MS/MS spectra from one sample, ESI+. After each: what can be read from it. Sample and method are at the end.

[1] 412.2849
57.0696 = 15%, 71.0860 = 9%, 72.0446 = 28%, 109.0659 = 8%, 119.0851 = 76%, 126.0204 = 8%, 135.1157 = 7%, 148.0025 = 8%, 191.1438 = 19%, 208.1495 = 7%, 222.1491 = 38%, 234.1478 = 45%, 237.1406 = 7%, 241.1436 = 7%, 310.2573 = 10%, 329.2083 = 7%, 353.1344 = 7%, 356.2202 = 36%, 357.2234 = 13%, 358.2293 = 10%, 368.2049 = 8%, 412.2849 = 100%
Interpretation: Fragments: 234.1478 C14H20NO2+, 222.1491 C13H20NO2+, 119.0851 C9H11+. C26H38NO3+; most likely C26H37NO3 as [M+H]+. No structure assigned. Retention time: 4.4 min.
Ranked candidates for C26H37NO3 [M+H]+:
- 1-[12-(4-ethylphenyl)dodecoxy]-2-nitrobenzene, CCc1ccc(CCCCCCCCCCCCOc2ccccc2[N+](=O)[O-])cc1 (0.29)
- other (0.71)

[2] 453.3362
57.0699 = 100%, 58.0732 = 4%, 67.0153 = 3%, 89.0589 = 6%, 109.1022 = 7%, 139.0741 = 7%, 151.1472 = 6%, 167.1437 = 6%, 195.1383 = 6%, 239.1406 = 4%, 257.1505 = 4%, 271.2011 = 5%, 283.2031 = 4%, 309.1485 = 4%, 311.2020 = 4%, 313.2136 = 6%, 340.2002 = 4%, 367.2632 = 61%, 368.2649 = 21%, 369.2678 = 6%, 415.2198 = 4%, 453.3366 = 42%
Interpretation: Tentatively Boldenone undecylenate, C=CCCCCCCCCC(=O)OC1CCC2C3CCC4=CC(=O)C=CC4(C)C3CCC12C or a related isomer (C30H44O3, [M+H]+). This scan alone may not settle the call. Retention time: 7.8 min.
Ranked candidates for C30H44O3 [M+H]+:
- Boldenone undecylenate, C=CCCCCCCCCC(=O)OC1CCC2C3CCC4=CC(=O)C=CC4(C)C3CCC12C (0.52)
- other (0.48)

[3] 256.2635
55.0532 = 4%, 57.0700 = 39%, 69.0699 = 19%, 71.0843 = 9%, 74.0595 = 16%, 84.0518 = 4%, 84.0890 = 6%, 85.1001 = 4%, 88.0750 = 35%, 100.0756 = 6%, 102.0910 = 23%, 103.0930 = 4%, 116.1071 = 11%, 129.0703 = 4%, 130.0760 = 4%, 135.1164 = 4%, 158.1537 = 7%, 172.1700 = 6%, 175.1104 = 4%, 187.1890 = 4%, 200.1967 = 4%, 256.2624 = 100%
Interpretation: Main product ions: 88.0750 C4H10NO+, 57.0700 C4H9+. Tentatively Palmitamide, CCCCCCCCCCCCCCCC(N)=O or a related isomer (C16H33NO, [M+H]+). Retention time: 5.9 min.
Ranked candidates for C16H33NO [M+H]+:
- Palmitamide, CCCCCCCCCCCCCCCC(N)=O (0.24)
- amylamine-C11:0, CCCCCCCCCCC(=O)NCCCCC (0.04)
- other (0.72)

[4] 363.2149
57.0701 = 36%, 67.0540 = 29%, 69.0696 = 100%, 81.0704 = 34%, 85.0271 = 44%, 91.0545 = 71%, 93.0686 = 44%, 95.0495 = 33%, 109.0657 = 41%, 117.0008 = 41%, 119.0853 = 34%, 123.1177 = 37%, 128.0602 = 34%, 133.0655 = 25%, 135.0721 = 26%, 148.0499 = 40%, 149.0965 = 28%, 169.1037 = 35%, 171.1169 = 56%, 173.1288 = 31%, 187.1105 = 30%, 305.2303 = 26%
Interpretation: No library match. No formula scored well. Fragments with one fitting formula: 171.1169 C13H15+, 91.0545 C7H7+, 81.0704 C6H9+, 69.0696 C5H9+, 57.0701 C4H9+. Often a marker: 91.0545 (benzyl or tropylium); isomers are possible. Retention time: 4.3 min.

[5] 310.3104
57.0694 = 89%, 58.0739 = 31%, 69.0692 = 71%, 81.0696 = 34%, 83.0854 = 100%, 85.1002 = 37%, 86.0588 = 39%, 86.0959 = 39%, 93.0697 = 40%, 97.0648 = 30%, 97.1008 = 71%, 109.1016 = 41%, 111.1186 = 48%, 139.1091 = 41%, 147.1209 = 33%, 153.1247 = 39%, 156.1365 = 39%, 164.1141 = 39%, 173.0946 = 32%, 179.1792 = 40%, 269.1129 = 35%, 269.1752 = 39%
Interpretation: Peaks explained: 83.0854 C6H11+, 57.0694 C4H9+. Tentatively the lipid FA 20:1 amide (C20H39NO, [M+H]+). Retention time: 7.6 min.

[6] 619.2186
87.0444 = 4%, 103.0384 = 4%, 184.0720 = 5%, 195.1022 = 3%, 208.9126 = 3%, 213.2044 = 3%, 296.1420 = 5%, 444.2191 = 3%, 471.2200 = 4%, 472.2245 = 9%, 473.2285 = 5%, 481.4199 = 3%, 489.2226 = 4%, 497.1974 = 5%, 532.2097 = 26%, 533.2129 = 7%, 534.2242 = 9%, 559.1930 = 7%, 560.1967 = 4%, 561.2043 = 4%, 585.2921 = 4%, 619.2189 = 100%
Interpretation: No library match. No formula scored well. Fragments with one fitting formula: 103.0384 C4H7O3+, 87.0444 C4H7O2+. Retention time: 6.6 min.

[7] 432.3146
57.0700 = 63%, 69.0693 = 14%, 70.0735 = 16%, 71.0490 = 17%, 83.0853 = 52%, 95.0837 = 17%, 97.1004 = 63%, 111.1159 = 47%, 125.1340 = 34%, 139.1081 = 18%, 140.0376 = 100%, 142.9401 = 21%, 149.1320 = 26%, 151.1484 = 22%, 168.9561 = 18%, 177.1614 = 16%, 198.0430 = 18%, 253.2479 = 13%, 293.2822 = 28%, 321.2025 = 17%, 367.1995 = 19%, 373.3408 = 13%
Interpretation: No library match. No formula scored well. Fragments with one fitting formula: 149.1320 C11H17+, 111.1159 C8H15+, 97.1004 C7H13+, 83.0853 C6H11+, 57.0700 C4H9+. Retention time: 6.7 min.

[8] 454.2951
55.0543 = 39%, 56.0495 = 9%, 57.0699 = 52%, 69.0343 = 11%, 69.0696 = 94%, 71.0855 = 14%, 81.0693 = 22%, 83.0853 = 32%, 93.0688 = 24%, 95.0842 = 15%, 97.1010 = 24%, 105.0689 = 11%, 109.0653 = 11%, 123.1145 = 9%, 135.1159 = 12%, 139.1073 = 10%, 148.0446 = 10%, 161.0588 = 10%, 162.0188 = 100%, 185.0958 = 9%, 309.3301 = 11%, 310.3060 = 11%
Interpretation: Fragments: 69.0696 C5H9+, 57.0699 C4H9+, 55.0543 C4H7+. Ion formula probably C28H40NO4+. Retention time: 6.6 min.

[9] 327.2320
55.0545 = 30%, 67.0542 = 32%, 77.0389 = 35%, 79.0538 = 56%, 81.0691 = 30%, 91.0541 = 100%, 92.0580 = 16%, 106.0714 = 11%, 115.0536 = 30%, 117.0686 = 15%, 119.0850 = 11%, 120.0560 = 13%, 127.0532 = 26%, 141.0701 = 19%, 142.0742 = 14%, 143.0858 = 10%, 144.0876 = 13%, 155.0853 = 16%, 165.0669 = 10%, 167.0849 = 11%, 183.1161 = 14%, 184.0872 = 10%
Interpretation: Fragment formulas: 91.0541 C7H7+, 79.0538 C6H7+, 77.0389 C6H5+, 67.0542 C5H7+. C22H31O2+; most likely C22H30O2 as [M+H]+. No structure assigned. Retention time: 4.7 min.

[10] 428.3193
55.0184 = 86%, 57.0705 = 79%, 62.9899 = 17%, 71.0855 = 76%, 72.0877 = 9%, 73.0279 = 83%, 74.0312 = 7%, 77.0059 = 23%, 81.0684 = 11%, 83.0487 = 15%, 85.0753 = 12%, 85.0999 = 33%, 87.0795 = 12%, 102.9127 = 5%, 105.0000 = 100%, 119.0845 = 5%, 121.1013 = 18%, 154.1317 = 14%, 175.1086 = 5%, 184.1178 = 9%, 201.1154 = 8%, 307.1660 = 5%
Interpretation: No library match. Candidate ion formulas, none certain: C24H46NO3S+ (70% of fragment height). Top candidate: [M+H]+ of C24H45NO3S. If C24H46NO3S+: main product ions: 105.0000 C3H5O2S+, 73.0279 C3H5O2+, 55.0184 C3H3O+. Retention time: 8.7 min.

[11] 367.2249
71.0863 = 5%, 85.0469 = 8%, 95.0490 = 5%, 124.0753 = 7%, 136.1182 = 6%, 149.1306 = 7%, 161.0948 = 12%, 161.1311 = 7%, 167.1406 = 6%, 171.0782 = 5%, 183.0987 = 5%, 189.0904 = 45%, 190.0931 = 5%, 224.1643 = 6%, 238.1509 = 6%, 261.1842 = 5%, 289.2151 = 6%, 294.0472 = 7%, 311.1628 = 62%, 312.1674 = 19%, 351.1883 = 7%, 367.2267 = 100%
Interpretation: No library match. No formula scored well. Mass differences fit C4H8 to 311.1628. Fragments with one fitting formula: 71.0863 C5H11+. Retention time: 4.6 min.

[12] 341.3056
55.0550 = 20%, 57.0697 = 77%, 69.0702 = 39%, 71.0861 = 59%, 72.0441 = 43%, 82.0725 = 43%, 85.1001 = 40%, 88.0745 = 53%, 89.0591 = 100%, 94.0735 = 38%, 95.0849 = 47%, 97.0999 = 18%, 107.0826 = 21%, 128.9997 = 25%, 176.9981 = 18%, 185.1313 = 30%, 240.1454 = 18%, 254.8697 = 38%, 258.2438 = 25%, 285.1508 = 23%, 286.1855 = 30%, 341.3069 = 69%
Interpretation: Peaks explained: 95.0849 C7H11+, 71.0861 C5H11+, 69.0702 C5H9+, 57.0697 C4H9+. Composition C21H41O3+; not identified further. Retention time: 7.6 min.

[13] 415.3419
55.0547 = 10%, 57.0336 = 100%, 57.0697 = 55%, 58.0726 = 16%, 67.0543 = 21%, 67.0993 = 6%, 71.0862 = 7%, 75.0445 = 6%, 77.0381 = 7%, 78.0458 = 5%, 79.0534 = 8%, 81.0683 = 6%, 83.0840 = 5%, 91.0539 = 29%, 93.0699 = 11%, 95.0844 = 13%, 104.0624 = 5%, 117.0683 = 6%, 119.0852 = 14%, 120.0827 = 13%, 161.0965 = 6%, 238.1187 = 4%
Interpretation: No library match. Candidate ion formulas, none certain: C24H47O5+ (75% of fragment height). Top candidate: [M+H]+ of C24H46O5. If C24H47O5+: peaks explained: 91.0539 C7H7+, 57.0697 C4H9+, 57.0336 C3H5O+. Retention time: 6.9 min.

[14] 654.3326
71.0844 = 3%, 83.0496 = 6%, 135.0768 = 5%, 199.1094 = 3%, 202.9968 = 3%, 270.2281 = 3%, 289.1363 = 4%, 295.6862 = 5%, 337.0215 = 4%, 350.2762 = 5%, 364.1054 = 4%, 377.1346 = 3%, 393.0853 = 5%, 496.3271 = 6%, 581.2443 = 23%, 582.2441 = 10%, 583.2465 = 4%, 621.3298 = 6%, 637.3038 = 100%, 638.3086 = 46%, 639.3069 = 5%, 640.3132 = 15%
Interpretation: Ion formula probably C33H54NO8P2+. This scan alone may not settle the call. Retention time: 7.1 min.
Ranked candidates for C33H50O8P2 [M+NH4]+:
- CC(C)(C)c1ccc(OP2(=O)OCC3(CO2)COP(=O)(Oc2ccc(C(C)(C)C)cc2C(C)(C)C)OC3)c(C(C)(C)C)c1 (0.26)
- other (0.74)

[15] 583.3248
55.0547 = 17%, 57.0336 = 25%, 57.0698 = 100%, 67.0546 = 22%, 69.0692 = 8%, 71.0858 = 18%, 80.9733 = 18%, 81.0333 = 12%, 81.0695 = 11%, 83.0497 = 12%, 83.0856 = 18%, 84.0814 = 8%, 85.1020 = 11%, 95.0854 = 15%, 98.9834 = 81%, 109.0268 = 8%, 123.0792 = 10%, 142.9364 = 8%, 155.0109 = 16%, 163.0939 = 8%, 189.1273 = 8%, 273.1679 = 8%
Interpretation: Likely the lipid LPI 18:0 (C27H53O12P, [M+H-H2O]+). This scan alone may not settle the call. Retention time: 4.5 min.

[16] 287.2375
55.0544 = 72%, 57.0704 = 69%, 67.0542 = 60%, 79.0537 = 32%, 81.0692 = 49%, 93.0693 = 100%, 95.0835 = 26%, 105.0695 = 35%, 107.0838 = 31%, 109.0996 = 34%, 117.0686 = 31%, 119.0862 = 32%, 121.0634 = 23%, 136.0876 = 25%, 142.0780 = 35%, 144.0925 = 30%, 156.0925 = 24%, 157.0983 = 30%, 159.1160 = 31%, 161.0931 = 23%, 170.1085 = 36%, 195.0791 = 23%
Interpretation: Peaks explained: 93.0693 C7H9+, 67.0542 C5H7+, 57.0704 C4H9+, 55.0544 C4H7+. C20H31O+; most likely C20H30O as [M+H]+. No structure assigned. Retention time: 4.9 min.
Ranked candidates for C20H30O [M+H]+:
- Dehydroabietinol, CC(C)c1ccc2c(c1)CCC1C(C)(CO)CCCC21C (0.12)
- other (0.88)

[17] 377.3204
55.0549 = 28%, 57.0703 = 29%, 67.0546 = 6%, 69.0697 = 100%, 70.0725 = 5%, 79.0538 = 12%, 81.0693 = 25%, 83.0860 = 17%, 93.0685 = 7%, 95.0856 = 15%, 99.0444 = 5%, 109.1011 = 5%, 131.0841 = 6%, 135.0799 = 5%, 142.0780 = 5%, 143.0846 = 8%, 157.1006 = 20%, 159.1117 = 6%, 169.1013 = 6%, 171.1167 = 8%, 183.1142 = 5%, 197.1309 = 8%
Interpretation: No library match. Candidate ion formulas, none certain: C28H41+ (79% of fragment height). If C28H41+: main product ions: 69.0697 C5H9+, 57.0703 C4H9+, 55.0549 C4H7+. Retention time: 5.4 min.

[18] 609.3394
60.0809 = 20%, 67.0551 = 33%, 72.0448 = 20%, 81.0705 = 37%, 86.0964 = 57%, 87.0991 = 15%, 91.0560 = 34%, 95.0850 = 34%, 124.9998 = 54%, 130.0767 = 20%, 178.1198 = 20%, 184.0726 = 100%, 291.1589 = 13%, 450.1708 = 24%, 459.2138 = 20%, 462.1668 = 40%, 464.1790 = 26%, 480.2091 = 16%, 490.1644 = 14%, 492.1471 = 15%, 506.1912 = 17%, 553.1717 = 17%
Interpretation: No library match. No formula scored well. Fragments with one fitting formula: 95.0850 C7H11+, 86.0964 C5H12N+, 81.0705 C6H9+, 67.0551 C5H7+, 60.0809 C3H10N+. Retention time: 5.4 min.

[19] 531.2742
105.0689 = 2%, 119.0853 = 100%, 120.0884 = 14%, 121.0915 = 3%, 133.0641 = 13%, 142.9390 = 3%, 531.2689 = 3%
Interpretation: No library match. Candidate ion formulas, none certain: C25H43N2O8S+ (78% of fragment height). Fragments with one fitting formula: 119.0853 C9H11+. Retention time: 6.8 min.

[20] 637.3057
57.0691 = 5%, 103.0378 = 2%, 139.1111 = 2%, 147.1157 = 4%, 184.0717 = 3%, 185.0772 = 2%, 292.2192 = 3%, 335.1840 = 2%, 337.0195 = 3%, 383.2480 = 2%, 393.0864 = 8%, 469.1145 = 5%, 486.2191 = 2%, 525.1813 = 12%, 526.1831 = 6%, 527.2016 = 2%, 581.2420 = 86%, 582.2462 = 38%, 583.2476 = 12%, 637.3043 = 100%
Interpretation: Ion formula probably C23H46N6NaO13+. This scan alone may not settle the call. Retention time: 7.0 min.

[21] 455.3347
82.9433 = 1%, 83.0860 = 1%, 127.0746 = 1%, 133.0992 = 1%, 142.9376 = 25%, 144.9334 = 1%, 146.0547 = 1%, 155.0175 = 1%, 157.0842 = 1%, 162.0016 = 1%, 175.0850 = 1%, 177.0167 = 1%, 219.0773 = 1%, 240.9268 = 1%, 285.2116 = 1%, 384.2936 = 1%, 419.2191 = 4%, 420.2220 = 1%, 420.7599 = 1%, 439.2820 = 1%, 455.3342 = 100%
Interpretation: Ion formula probably C24H48NaO6+. This scan alone may not settle the call. Retention time: 7.0 min.

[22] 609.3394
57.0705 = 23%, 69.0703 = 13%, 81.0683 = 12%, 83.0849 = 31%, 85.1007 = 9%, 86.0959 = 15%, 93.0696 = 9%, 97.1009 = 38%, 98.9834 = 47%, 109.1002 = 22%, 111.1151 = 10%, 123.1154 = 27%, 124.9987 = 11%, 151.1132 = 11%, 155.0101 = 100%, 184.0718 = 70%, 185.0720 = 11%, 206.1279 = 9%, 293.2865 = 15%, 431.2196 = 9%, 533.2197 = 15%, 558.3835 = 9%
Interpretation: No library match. No formula scored well. Fragments with one fitting formula: 97.1009 C7H13+, 86.0959 C5H12N+, 83.0849 C6H11+, 69.0703 C5H9+, 57.0705 C4H9+. Retention time: 4.7 min.

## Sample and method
Species: Tunicata
Instrument: 6545 Q-TOF LC/MS
Study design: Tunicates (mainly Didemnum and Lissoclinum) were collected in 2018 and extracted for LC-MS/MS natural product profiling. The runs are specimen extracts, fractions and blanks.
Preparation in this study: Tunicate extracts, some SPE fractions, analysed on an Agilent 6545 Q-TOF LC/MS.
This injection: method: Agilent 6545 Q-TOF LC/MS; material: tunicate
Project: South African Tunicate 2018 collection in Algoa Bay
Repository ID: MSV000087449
